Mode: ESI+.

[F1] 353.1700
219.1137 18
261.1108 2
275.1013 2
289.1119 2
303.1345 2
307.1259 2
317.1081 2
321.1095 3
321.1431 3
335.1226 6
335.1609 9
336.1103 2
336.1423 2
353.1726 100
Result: Mass differences fit CH4O to 321.1431. Elutes at 3.1 min.

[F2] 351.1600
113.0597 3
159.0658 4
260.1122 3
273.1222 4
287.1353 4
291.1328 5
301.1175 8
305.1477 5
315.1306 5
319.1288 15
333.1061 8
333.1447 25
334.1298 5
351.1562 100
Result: Likely calcium adduct ion: CaC16H27N2O4+. Estimated probability 0.59. Elutes at 3.1 min.

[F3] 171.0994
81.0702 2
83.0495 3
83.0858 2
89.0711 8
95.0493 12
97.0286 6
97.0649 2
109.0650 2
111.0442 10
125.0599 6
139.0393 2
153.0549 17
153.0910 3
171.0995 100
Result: Composition C7H16NaO3+; not identified further. This ion alone may not settle the call. Elutes at 3.1 min.

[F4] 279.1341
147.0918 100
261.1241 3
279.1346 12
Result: [M+H]+ of C14H18N2O4, probably alpha-ribazole, Cc1cc2ncn(C3OC(CO)C(O)C3O)c2cc1C. Estimated probability 0.79. Elutes at 3.1 min.
Peak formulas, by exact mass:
- 147.0918: C9H11N2+ (*n1cnc2cc(C)c(C)cc21)
- 279.1346: C14H19N2O4+ (precursor)
Ranked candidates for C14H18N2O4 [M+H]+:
- alpha-ribazole, Cc1cc2ncn(C3OC(CO)C(O)C3O)c2cc1C: 79%
- none of these: 21%

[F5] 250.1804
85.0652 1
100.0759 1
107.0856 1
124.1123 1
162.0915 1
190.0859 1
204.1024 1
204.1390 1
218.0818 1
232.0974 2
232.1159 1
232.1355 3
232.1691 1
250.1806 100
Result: Ion formula probably C15H24NO2+. Estimated probability 0.84. Elutes at 3.2 min.
Peak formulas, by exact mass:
- 85.0652: C5H9O+
- 100.0759: C5H10NO+
- 107.0856: C8H11+
- 124.1123: C8H14N+
- 162.0915: C10H12NO+ (loss of C5H12O)
- 204.1390: C13H18NO+ (loss of C2H6O)
- 232.1691: C15H22NO+ (loss of H2O)
- 250.1806: C15H24NO2+ (precursor)

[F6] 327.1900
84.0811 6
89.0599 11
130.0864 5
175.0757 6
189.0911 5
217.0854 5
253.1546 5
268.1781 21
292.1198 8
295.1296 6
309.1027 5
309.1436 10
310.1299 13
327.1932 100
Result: Low-mass fragments fit 130.0864 C6H12NO2+, 89.0599 C4H9O2+, 84.0811 C5H10N+. Elutes at 3.2 min.

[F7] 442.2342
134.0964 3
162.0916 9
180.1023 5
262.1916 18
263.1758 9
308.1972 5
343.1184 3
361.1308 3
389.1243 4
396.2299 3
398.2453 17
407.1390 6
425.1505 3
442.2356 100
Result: Ion formula probably C24H32N3O5+. Estimated probability 0.82. Elutes at 3.2 min.
Peak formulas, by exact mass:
- 134.0964: C9H12N+
- 162.0916: C10H12NO+
- 180.1023: C10H14NO2+
- 262.1916: C15H24N3O+
- 263.1758: C15H23N2O2+
- 308.1972: C16H26N3O3+
- 396.2299: C23H30N3O3+ (loss of CH2O2)
- 398.2453: C23H32N3O3+ (loss of CO2)
- 442.2356: C24H32N3O5+ (precursor)

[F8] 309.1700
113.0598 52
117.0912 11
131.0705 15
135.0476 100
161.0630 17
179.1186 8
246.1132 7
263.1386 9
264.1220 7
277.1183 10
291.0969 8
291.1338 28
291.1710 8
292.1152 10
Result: Low-mass fragments fit 131.0705 C6H11O3+, 117.0912 C6H13O2+, 113.0598 C6H9O2+. Elutes at 3.2 min.

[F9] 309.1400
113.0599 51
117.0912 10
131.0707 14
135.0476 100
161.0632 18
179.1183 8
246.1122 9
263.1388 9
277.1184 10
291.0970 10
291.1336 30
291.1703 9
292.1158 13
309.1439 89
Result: Unassigned. Elutes at 3.2 min.

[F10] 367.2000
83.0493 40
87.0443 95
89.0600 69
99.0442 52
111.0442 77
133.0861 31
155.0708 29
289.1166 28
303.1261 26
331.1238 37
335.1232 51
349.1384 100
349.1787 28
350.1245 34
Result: Low-mass fragments fit 155.0708 C8H11O3+, 133.0861 C6H13O3+, 111.0442 C6H7O2+, 99.0442 C5H7O2+, 89.0600 C4H9O2+, 87.0443 C4H7O2+, 83.0493 C5H7O+. Elutes at 3.2 min.

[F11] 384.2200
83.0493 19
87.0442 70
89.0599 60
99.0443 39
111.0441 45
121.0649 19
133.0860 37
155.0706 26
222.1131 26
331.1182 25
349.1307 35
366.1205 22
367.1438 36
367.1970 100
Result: Low-mass fragments fit 155.0706 C8H11O3+, 133.0860 C6H13O3+, 121.0649 C8H9O+, 111.0441 C6H7O2+, 99.0443 C5H7O2+, 89.0599 C4H9O2+, 87.0442 C4H7O2+, 83.0493 C5H7O+. Elutes at 3.2 min.

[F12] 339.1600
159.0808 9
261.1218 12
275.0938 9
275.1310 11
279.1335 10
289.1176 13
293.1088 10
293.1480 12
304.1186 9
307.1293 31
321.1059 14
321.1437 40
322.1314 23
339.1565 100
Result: Likely calcium adduct ion: CaC15H27N2O4+. Estimated probability 0.58. Elutes at 3.2 min.

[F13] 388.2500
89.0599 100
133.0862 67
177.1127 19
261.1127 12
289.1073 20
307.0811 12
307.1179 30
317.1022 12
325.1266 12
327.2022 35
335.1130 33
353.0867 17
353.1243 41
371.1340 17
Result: Low-mass fragments fit 133.0862 C6H13O3+, 89.0599 C4H9O2+. Elutes at 3.2 min.

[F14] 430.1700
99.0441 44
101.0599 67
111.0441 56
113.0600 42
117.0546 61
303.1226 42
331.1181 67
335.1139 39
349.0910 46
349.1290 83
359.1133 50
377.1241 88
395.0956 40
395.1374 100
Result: Composition C19H28NO10+; not identified further. Estimated probability 1.00. Elutes at 3.2 min.
Peak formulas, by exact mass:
- 99.0441: C5H7O2+
- 101.0599: C5H9O2+
- 111.0441: C6H7O2+
- 113.0600: C6H9O2+
- 117.0546: C5H9O3+
- 303.1226: C17H19O5+
- 331.1181: C18H19O6+ (loss of CH9NO4)
- 335.1139: C17H19O7+ (loss of C2H9NO3)
- 349.1290: C18H21O7+ (loss of CH7NO3)
- 359.1133: C19H19O7+ (loss of H9NO3)
- 377.1241: C19H21O8+ (loss of 2 H2O + NH3)

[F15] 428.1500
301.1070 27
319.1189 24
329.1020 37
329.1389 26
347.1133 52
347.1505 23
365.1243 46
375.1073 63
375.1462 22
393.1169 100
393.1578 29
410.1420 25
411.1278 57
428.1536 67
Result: Not annotated. Elutes at 3.2 min.

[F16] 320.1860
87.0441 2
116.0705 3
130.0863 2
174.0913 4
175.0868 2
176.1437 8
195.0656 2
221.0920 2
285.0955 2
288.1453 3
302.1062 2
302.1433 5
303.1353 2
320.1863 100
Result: Ion formula probably C18H26NO4+. Estimated probability 0.88. Elutes at 3.3 min.
Peak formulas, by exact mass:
- 87.0441: C4H7O2+
- 116.0705: C5H10NO2+
- 130.0863: C6H12NO2+
- 174.0913: C11H12NO+
- 176.1437: C12H18N+
- 195.0656: C10H11O4+
- 320.1863: C18H26NO4+ (precursor)

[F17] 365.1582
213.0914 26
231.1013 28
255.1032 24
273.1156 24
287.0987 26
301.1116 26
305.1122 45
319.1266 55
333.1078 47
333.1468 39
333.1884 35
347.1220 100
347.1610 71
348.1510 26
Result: Unknown. Elutes at 3.3 min.

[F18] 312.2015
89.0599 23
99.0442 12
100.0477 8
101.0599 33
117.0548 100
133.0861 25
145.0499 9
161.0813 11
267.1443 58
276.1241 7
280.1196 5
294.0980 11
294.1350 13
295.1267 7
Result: Likely formula C13H26O7 ([M+NH4]+, ion C13H30NO7+). Estimated probability 0.76. Elutes at 3.3 min.
Peak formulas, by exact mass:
- 89.0599: C4H9O2+
- 99.0442: C5H7O2+
- 101.0599: C5H9O2+
- 117.0548: C5H9O3+
- 133.0861: C6H13O3+
- 145.0499: C6H9O4+
- 161.0813: C7H13O4+
- 267.1443: C11H23O7+ (loss of C2H7N)

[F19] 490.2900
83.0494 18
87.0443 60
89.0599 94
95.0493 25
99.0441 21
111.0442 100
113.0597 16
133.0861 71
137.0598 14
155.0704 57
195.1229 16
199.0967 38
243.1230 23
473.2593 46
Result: Low-mass fragments fit 155.0704 C8H11O3+, 133.0861 C6H13O3+, 113.0597 C6H9O2+, 111.0442 C6H7O2+, 99.0441 C5H7O2+, 95.0493 C6H7O+, 89.0599 C4H9O2+, 87.0443 C4H7O2+, 83.0494 C5H7O+. Elutes at 3.3 min.

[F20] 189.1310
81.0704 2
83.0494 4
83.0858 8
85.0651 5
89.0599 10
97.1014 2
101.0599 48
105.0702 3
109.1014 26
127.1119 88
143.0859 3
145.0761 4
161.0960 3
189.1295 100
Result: Low-mass fragments fit 127.1119 C8H15O+, 85.0651 C5H9O+, 83.0858 C6H11+. Elutes at 3.3 min.

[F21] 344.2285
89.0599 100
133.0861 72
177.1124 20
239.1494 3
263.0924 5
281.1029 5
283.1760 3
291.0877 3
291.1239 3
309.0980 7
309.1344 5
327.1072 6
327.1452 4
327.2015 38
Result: [M+NH4]+ of C14H30O8; probably heptaethylene glycol, OCCOCCOCCOCCOCCOCCOCCO or a near isomer. Estimated probability 0.90. Elutes at 3.3 min.
Peak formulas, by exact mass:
- 89.0599: C4H9O2+
- 133.0861: C6H13O3+
- 177.1124: C8H17O4+
- 327.2015: C14H31O8+ (loss of NH3)
Ranked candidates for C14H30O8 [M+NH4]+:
- heptaethylene glycol, OCCOCCOCCOCCOCCOCCOCCO: 15%
- none of these: 85%

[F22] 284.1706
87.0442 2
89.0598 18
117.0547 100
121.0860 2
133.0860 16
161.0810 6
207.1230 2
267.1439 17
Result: Tentatively COC(=O)COCCOCCOCCOCCO (C11H22O7, [M+NH4]+). Likely class: Carboxylic acids and derivatives. Estimated probability 0.69. Elutes at 3.3 min.
Peak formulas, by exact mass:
- 89.0598: C4H9O2+
- 117.0547: C5H9O3+
- 133.0860: C6H13O3+
- 267.1439: C11H23O7+ (loss of NH3)
Ranked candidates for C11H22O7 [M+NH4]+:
- COC(=O)COCCOCCOCCOCCO: 69%
- none of these: 31%

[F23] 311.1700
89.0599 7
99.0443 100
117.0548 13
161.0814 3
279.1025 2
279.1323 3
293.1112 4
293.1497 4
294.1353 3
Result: Likely formula C13H26O8 ([M+H]+, ion C13H27O8+). Estimated probability 0.84. Elutes at 3.3 min.
Peak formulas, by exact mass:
- 89.0599: C4H9O2+
- 99.0443: C5H7O2+
- 117.0548: C5H9O3+
Ranked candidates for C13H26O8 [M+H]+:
- O=C(O)CCOCCOCCOCCOCCOCCO: 18%
- O=C(CCOCCOCCOCCOCCO)OCCO (in silico): 8%
- O=C(CCOCCOCCOCCO)OCCOCCO (in silico): 3%
- none of these: 71%

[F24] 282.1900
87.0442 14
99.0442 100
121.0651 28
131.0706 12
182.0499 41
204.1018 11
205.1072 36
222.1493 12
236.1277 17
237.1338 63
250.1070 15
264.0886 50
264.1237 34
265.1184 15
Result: Low-mass fragments fit 121.0651 C8H9O+. Elutes at 3.3 min.

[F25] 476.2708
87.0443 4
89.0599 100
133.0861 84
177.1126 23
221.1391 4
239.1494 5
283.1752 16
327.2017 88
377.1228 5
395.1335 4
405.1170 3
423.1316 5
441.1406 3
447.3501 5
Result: Likely formula C19H38O12 ([M+NH4]+, ion C19H42NO12+). Estimated probability 0.78. Elutes at 3.3 min.
Peak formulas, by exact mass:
- 89.0599: C4H9O2+
- 133.0861: C6H13O3+
- 177.1126: C8H17O4+
- 239.1494: C10H23O6+
- 283.1752: C12H27O7+
- 327.2017: C14H31O8+
Ranked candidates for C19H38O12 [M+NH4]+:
- OCCOCCOCCOCCOCCOCCOCCOC1OCC(O)C(O)C1O (in silico): 14%
- OCCOCCOCCOCCOCCOCCOCCOC1OC(CO)C(O)C1O (in silico): 3%
- none of these: 83%

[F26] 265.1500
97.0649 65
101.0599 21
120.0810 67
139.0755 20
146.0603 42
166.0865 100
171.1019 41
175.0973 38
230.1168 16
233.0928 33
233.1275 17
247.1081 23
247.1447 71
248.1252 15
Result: Low-mass fragments fit 120.0810 C8H10N+. Elutes at 3.3 min.

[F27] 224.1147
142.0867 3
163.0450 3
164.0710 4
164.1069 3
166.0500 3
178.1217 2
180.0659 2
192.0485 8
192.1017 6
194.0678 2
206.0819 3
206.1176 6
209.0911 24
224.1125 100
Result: Low-mass fragments fit 164.1069 C10H14NO+. Elutes at 3.4 min.

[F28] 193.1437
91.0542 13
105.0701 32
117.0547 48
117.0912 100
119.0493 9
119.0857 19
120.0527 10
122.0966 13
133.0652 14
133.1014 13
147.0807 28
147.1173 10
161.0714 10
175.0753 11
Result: Likely formula C9H20O4 ([M+H]+, ion C9H21O4+). Elutes at 3.4 min.

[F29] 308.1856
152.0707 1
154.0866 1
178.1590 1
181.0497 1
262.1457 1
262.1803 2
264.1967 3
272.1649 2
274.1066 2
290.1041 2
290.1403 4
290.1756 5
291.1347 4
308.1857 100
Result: Likely metal adduct ion. Estimated probability 0.52. Elutes at 3.4 min.

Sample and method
Source given for the study: environmental samples
Instrument: Q Exactive
Preparation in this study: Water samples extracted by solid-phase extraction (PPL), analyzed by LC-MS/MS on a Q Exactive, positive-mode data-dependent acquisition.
Extract: solid-phase extraction (PPL)
Material: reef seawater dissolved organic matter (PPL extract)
Setting: coral reef, Moorea
Data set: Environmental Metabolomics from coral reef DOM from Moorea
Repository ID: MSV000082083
